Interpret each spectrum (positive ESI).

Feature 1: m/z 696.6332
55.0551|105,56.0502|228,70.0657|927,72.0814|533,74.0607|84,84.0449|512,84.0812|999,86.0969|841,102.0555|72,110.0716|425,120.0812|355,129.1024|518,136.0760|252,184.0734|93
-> Small ions: 120.0812 C8H10N+, 110.0716 C5H8N3+, 102.0555 C4H8NO2+, 86.0969 C5H12N+, 84.0812 C5H10N+, 84.0449 C4H6NO+, 74.0607 C3H8NO+, 72.0814 C4H10N+, 70.0657 C4H8N+, 56.0502 C3H6N+, 55.0551 C4H7+. Retention 361 s.

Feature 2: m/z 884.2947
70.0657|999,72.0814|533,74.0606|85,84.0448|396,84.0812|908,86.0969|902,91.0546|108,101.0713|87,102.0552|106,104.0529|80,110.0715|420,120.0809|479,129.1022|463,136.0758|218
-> Small ions: 120.0809 C8H10N+, 110.0715 C5H8N3+, 102.0552 C4H8NO2+, 101.0713 C4H9N2O+, 91.0546 C7H7+, 86.0969 C5H12N+, 84.0812 C5H10N+, 84.0448 C4H6NO+, 74.0606 C3H8NO+, 72.0814 C4H10N+, 70.0657 C4H8N+. Retention 357 s.

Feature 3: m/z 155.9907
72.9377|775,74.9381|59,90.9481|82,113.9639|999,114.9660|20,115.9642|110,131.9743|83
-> Reads as inorganic or metal-containing ion. Retention 355 s.

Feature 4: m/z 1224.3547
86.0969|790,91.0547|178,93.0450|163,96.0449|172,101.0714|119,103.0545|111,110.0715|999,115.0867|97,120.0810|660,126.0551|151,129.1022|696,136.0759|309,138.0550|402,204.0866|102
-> Small ions: 120.0810 C8H10N+, 115.0867 C5H11N2O+, 110.0715 C5H8N3+, 103.0545 C8H7+, 101.0714 C4H9N2O+, 96.0449 C5H6NO+, 93.0450 C5H5N2+, 91.0547 C7H7+, 86.0969 C5H12N+. Retention 363 s.

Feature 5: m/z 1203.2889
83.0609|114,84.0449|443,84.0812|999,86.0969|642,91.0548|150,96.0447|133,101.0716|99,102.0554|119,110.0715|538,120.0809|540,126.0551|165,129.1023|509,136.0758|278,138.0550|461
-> Small ions: 120.0809 C8H10N+, 110.0715 C5H8N3+, 102.0554 C4H8NO2+, 101.0716 C4H9N2O+, 96.0447 C5H6NO+, 91.0548 C7H7+, 86.0969 C5H12N+, 84.0812 C5H10N+, 84.0449 C4H6NO+, 83.0609 C4H7N2+. Retention 360 s.

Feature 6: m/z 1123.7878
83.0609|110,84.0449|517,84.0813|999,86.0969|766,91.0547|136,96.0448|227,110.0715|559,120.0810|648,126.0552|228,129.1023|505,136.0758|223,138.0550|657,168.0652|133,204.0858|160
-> Small ions: 120.0810 C8H10N+, 110.0715 C5H8N3+, 96.0448 C5H6NO+, 91.0547 C7H7+, 86.0969 C5H12N+, 84.0813 C5H10N+, 84.0449 C4H6NO+, 83.0609 C4H7N2+. Retention 352 s.

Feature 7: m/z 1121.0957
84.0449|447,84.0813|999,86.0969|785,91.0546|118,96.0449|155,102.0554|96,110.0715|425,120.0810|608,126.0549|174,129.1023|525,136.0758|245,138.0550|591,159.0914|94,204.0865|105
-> Small ions: 159.0914 C10H11N2+, 120.0810 C8H10N+, 110.0715 C5H8N3+, 102.0554 C4H8NO2+, 96.0449 C5H6NO+, 91.0546 C7H7+, 86.0969 C5H12N+, 84.0813 C5H10N+, 84.0449 C4H6NO+. Retention 354 s.

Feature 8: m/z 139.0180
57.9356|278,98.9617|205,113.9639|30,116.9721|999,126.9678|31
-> Reads as inorganic or metal-containing ion. Retention 349 s.

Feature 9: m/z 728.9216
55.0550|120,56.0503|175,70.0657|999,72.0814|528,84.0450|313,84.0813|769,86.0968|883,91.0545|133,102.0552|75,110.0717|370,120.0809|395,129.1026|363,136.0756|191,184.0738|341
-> Small ions: 120.0809 C8H10N+, 102.0552 C4H8NO2+, 91.0545 C7H7+, 86.0968 C5H12N+, 84.0813 C5H10N+, 84.0450 C4H6NO+, 72.0814 C4H10N+, 70.0657 C4H8N+, 56.0503 C3H6N+, 55.0550 C4H7+. Retention 354 s.

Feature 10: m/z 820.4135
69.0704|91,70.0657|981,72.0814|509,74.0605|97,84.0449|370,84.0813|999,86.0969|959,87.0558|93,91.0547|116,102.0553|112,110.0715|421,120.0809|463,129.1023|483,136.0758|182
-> Small ions: 120.0809 C8H10N+, 110.0715 C5H8N3+, 102.0553 C4H8NO2+, 91.0547 C7H7+, 87.0558 C3H7N2O+, 86.0969 C5H12N+, 84.0813 C5H10N+, 84.0449 C4H6NO+, 74.0605 C3H8NO+, 72.0814 C4H10N+, 70.0657 C4H8N+, 69.0704 C5H9+. Retention 364 s.

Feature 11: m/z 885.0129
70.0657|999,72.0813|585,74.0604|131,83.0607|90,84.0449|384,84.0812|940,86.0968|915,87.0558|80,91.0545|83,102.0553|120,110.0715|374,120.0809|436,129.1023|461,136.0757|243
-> Small ions: 120.0809 C8H10N+, 110.0715 C5H8N3+, 102.0553 C4H8NO2+, 91.0545 C7H7+, 87.0558 C3H7N2O+, 86.0968 C5H12N+, 84.0812 C5H10N+, 84.0449 C4H6NO+, 83.0607 C4H7N2+, 74.0604 C3H8NO+, 72.0813 C4H10N+, 70.0657 C4H8N+. Retention 359 s.

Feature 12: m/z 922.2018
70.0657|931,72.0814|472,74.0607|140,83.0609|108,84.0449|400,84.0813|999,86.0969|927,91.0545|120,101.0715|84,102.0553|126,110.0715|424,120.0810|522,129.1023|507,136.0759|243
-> Small ions: 120.0810 C8H10N+, 110.0715 C5H8N3+, 102.0553 C4H8NO2+, 101.0715 C4H9N2O+, 91.0545 C7H7+, 86.0969 C5H12N+, 84.0813 C5H10N+, 84.0449 C4H6NO+, 83.0609 C4H7N2+, 74.0607 C3H8NO+, 72.0814 C4H10N+, 70.0657 C4H8N+. Retention 362 s.

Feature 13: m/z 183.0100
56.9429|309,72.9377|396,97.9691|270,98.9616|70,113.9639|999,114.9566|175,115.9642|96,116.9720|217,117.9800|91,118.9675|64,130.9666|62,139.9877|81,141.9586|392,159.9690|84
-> Reads as inorganic or metal-containing ion. Retention 349 s.

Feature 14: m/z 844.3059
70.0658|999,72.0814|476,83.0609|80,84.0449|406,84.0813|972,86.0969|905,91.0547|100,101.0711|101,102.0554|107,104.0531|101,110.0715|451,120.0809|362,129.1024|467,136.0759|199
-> Small ions: 120.0809 C8H10N+, 110.0715 C5H8N3+, 102.0554 C4H8NO2+, 101.0711 C4H9N2O+, 91.0547 C7H7+, 86.0969 C5H12N+, 84.0813 C5H10N+, 84.0449 C4H6NO+, 83.0609 C4H7N2+, 72.0814 C4H10N+, 70.0658 C4H8N+. Retention 363 s.

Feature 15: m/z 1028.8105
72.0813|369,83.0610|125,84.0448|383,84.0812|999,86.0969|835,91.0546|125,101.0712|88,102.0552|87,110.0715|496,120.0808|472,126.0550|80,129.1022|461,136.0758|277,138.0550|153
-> Small ions: 120.0808 C8H10N+, 110.0715 C5H8N3+, 102.0552 C4H8NO2+, 101.0712 C4H9N2O+, 91.0546 C7H7+, 86.0969 C5H12N+, 84.0812 C5H10N+, 84.0448 C4H6NO+, 83.0610 C4H7N2+, 72.0813 C4H10N+. Retention 365 s.

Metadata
Species: Mus musculus
Acquired on: Q Exactive
Material: heart slices
Latitude and longitude as deposited: 35.19 N, 97.44 W
Extract: methanol-water (1:1)
Method: C8 column, positive mode, Q Exactive
Dataset: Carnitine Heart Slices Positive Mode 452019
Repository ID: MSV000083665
